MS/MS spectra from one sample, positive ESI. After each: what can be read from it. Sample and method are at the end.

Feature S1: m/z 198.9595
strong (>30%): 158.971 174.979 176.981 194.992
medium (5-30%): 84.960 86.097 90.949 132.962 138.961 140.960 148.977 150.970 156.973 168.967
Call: Likely inorganic or metal-containing ion. Confidence 0.80. Observed at 117 s.

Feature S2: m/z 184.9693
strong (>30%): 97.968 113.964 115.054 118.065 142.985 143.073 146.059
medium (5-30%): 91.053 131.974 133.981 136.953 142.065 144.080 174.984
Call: Likely inorganic or metal-containing ion. This scan alone may not settle the call. Confidence 0.76. Observed at 138 s.

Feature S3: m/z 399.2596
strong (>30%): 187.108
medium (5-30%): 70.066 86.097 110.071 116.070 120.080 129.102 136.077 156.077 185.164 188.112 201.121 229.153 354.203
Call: C19H35N4O5+; most likely C19H34N4O5 as [M+H]+. No structure assigned. Class: Polypeptides. This scan alone may not settle the call. Confidence 0.89. Observed at 178 s.
Peak formulas, by exact mass: 354.203 C17H28N3O5+ (loss of C2H7N) | 187.108 C8H15N2O3+ | 156.077 C6H10N3O2+ | 129.102 C6H13N2O+ | 120.080 C8H10N+ | 116.070 C5H10NO2+ | 110.071 C5H8N3+ | 86.097 C5H12N+
Structure candidates for C19H34N4O5 [M+H]+, most likely first: CC(C)CC(N)C(=O)NC(C(=O)N1CCCC1C(=O)NC(C)C(=O)O)C(C)C (in silico) 0.05 | CCC(C)C(N)C(=O)NC(C(=O)N1CCCC1C(=O)NC(C)C(=O)O)C(C)C (in silico) 0.04 | CCC(C)C(NC(=O)C(N)C(C)C)C(=O)N1CCCC1C(=O)NC(C)C(=O)O (in silico) 0.03 | none of these 0.88

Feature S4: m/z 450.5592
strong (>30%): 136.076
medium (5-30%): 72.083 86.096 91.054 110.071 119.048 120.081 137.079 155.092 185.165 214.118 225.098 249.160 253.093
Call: Fragments with one fitting formula: 136.076 C8H10NO+, 120.081 C8H10N+, 91.054 C7H7+, 86.096 C5H12N+. Often a marker: 136.076 (tyrosine immonium), 86.096 (leucine or isoleucine immonium); isomers are possible. Observed at 193 s.

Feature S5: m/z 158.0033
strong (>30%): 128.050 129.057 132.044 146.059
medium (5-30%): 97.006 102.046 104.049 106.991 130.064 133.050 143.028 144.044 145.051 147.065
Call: No confident match or formula. Observed at 193 s.

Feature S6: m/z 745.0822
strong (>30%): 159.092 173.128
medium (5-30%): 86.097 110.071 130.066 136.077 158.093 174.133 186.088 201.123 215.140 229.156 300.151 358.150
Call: Fragments with one fitting formula: 173.128 C8H17N2O2+, 159.092 C10H11N2+, 130.066 C9H8N+. Often a marker: 159.092 (tryptophan immonium); isomers are possible. Observed at 239 s.

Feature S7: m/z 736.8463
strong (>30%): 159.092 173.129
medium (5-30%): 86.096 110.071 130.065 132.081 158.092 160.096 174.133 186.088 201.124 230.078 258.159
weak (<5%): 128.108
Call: Fragments with one fitting formula: 173.129 C8H17N2O2+, 159.092 C10H11N2+, 158.092 C6H12N3O2+, 132.081 C9H10N+, 130.065 C9H8N+, 110.071 C5H8N3+, 86.096 C5H12N+. Often a marker: 159.092 (tryptophan immonium), 130.065 (indole methylene); isomers are possible. Observed at 239 s.

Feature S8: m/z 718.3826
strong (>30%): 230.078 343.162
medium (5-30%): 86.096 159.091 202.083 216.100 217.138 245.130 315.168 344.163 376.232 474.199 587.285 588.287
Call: Fragments with one fitting formula: 159.091 C10H11N2+, 86.096 C5H12N+. Observed at 253 s.

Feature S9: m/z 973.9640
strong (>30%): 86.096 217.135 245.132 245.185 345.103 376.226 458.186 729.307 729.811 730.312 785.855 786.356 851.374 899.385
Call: Fragments with one fitting formula: 86.096 C5H12N+. Often a marker: 86.096 (leucine or isoleucine immonium); isomers are possible. Observed at 271 s.

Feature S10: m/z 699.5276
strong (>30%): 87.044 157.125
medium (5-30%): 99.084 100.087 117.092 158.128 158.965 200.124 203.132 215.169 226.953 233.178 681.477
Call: Fragments with one fitting formula: 100.087 C4H10N3+, 87.044 C4H7O2+. Observed at 614 s.

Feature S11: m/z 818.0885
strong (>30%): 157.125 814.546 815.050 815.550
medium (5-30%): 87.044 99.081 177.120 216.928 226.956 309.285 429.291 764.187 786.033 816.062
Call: Fragments with one fitting formula: 99.081 C6H11O+, 87.044 C4H7O2+. Observed at 660 s.

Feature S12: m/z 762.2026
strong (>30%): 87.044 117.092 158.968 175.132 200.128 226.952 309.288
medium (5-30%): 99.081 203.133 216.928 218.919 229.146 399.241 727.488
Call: Fragments with one fitting formula: 117.092 C6H13O2+, 99.081 C6H11O+, 87.044 C4H7O2+. Observed at 667 s.

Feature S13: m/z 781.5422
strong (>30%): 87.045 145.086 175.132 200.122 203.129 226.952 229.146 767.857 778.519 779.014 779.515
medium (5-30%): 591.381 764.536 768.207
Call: Fragments with one fitting formula: 145.086 C7H13O3+. Observed at 709 s.

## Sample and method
Organism: Mus musculus
Mass spectrometer: maXis
Study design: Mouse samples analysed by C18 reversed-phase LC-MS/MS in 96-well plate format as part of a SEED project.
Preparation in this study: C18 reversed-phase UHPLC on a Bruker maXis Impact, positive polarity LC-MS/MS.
Sample metadata: method: C18 reversed-phase UHPLC, positive mode, maXis Impact
Dataset: SEED - select analysis files
Keywords: SEED
Repository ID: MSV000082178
